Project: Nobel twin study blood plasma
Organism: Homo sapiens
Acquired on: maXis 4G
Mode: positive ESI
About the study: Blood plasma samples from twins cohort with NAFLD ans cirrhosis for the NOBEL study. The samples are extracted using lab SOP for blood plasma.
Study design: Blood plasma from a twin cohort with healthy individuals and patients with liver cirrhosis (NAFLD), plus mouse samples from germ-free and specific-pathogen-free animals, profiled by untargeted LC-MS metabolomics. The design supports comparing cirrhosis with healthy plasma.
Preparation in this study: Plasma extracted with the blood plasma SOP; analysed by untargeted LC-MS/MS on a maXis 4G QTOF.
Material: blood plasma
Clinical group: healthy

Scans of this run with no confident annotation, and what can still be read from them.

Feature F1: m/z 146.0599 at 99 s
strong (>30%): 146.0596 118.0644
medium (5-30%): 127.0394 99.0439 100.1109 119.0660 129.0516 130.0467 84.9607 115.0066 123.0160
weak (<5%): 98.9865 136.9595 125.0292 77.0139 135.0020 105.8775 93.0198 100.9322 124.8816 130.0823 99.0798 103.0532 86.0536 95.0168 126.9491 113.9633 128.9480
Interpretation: Tentative composition C9H8NO+.

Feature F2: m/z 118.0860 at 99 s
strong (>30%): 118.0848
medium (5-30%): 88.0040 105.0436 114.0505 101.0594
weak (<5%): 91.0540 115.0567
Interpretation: Tentative composition C5H12NO2+.

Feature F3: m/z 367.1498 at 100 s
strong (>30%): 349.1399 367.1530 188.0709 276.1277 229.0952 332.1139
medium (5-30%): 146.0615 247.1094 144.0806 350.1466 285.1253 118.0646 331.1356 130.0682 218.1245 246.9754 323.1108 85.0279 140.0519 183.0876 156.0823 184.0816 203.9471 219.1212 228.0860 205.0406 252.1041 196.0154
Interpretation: Tentative composition C17H23N2O7+. A better scan would help confirm this. (p = 0.78).
Fragment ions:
85.0279 = C4H5O2+
118.0646 = C8H8N+
144.0806 = C10H10N+
184.0816 = C5H14NO6+
188.0709 = C11H10NO2+
228.0860 = C10H14NO5+
229.0952 = C10H15NO5+•
349.1399 = C17H21N2O6+
350.1466 = C17H22N2O6+•
367.1530 = precursor
Chance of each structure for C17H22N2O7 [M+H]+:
N-(1-Deoxy-1-fructosyl)tryptophan, O=C(O)C(Cc1c[nH]c2ccccc12)NCC1(O)OC(CO)C(O)C1O: 14%
other: 86%

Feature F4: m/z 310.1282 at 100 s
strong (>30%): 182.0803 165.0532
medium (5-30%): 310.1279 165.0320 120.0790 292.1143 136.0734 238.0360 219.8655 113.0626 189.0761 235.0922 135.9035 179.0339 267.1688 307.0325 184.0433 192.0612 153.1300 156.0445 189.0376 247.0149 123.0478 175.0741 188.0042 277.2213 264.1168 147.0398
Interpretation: Likely formula C15H19NO6 ([M+H]+, ion C15H20NO6+).

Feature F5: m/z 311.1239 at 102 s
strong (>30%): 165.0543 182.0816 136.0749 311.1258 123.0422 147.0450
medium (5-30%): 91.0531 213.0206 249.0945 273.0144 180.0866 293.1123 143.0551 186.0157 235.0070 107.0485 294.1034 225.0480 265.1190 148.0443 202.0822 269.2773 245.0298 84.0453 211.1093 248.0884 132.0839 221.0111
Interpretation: Neutral losses: H2O to 293.1123, CH2O2 to 265.1190, C5H7NO3 to 182.0816.

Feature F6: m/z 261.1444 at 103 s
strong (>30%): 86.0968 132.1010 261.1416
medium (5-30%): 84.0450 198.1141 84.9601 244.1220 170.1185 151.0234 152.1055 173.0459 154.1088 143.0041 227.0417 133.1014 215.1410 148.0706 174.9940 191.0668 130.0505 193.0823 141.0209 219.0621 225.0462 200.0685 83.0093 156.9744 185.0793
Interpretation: Neutral losses: C5H7NO3 to 132.1010. Low-mass fragments fit 154.1088 C6H12N5+, 86.0968 C5H12N+. Possible markers: 86.0968 (leucine or isoleucine immonium).

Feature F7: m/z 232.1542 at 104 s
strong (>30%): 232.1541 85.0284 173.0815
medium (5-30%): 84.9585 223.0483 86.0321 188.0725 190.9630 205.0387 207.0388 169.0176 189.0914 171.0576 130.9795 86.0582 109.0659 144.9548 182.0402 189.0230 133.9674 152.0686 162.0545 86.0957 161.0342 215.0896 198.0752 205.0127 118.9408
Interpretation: Composition C11H22NO4+; not identified further.

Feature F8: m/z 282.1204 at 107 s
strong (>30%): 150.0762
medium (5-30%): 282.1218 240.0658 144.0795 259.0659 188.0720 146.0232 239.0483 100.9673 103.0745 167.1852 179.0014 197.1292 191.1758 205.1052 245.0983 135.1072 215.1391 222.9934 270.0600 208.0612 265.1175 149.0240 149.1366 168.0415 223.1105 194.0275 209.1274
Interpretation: Tentative composition C11H16N5O4+. A better scan would help confirm this.

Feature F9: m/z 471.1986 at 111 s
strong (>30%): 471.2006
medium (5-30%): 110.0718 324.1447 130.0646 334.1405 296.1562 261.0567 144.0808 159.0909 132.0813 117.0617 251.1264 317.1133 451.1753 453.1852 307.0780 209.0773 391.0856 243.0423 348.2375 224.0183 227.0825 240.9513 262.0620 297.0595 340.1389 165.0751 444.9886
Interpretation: Tentative composition C22H27N6O6+. (p = 0.80).
Fragment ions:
110.0718 = C5H8N3+
130.0646 = C9H8N+
132.0813 = C9H10N+
144.0808 = C10H10N+
159.0909 = C10H11N2+
165.0751 = C6H13O5+
224.0183 = C9H6NO6+
251.1264 = C12H17N3O3+•
262.0620 = C17H10O3+•
307.0780 = C11H11N6O5+
317.1133 = C16H17N2O5+
471.2006 = precursor
Chance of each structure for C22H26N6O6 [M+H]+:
NC(Cc1cnc[nH]1)C(=O)NC(Cc1c[nH]c2ccccc12)C(=O)NC(CCC(=O)O)C(=O)O: 15%
NC(Cc1cnc[nH]1)C(=O)NC(CCC(=O)O)C(=O)NC(Cc1c[nH]c2ccccc12)C(=O)O: 5%
CC(O)C(NC(=O)C(Cc1cnc[nH]1)NC(=O)C(Cc1c[nH]c2ccccc12)NC=O)C(=O)O (in silico): 3%
other: 77%

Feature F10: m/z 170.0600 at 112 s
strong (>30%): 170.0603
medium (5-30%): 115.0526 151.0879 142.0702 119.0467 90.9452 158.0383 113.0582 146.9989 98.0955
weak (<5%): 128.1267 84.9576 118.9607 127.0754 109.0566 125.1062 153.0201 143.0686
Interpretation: Composition C11H8NO+; not identified further. A better scan would help confirm this.

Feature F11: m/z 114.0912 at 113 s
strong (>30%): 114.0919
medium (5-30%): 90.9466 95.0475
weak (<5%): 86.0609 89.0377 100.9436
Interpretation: Likely formula C6H11NO ([M+H]+, ion C6H12NO+).

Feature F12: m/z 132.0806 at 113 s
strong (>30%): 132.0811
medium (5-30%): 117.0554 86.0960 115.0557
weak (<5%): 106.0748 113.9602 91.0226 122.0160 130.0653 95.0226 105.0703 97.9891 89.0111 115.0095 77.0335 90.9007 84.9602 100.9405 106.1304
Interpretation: Composition C9H10N+; not identified further. A better scan would help confirm this.

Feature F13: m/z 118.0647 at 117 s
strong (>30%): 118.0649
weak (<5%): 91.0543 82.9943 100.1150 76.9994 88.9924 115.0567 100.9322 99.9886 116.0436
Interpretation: Composition C8H8N+; not identified further. A better scan would help confirm this.

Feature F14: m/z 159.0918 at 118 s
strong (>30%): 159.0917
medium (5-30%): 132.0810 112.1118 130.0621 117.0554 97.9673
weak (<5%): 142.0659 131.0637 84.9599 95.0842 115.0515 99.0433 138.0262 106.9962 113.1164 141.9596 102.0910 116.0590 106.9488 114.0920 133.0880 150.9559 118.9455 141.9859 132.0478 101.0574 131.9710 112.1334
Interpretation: Composition C10H11N2+; not identified further. A better scan would help confirm this.

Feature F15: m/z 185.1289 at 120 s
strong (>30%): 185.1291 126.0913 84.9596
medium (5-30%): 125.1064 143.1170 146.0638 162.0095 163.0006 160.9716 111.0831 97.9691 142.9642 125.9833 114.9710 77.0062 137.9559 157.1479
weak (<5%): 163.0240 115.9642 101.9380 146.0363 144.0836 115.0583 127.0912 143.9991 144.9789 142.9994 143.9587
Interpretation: Likely formula C9H16N2O2 ([M+H]+, ion C9H17N2O2+). A better scan would help confirm this. (p = 0.83).
Fragment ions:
125.1064 = C7H13N2+
126.0913 = C7H12NO+
143.1170 = C7H15N2O+
185.1291 = precursor
Chance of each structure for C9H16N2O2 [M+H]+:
N-[3-(2-oxopyrrolidin-1-yl)propyl]acetamide, CC(=O)NCCCN1CCCC1=O: 40%
other: 60%

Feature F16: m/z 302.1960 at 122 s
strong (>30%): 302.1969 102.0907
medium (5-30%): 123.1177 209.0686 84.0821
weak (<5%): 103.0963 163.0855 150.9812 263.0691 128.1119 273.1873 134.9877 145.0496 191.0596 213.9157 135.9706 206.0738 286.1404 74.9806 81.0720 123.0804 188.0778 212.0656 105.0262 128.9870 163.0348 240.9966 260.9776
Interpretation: Likely formula C15H27NO5 ([M+H]+, ion C15H28NO5+). (p = 0.72).
Fragment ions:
102.0907 = C5H12NO+
123.0804 = C8H11O+
145.0496 = C6H9O4+
302.1969 = precursor
Chance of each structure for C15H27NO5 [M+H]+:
CC1(C)CC(OC(=O)CCC(=O)O)CC(C)(C)N1CCO: 15%
CCON1C(C)(C)CC(OC(=O)CCC(=O)O)CC1(C)C: 3%
other: 82%

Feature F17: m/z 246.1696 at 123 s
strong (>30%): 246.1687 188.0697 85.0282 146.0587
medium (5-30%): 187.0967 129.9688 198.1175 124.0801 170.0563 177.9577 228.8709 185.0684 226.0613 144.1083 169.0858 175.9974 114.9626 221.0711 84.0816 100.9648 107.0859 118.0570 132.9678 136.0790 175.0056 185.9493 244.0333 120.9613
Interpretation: Tentative composition C12H24NO4+.

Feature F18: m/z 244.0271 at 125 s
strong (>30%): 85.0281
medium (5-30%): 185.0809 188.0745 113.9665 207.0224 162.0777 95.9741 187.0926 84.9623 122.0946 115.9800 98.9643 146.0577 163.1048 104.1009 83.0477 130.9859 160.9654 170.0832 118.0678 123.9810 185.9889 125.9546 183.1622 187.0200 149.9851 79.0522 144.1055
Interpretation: Low-mass fragments fit 85.0281 C4H5O2+.

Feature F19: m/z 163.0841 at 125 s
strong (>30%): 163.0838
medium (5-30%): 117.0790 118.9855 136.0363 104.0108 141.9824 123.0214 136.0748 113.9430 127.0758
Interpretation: Neutral losses: CH2O2 to 117.0790, C3H9N to 104.0108.
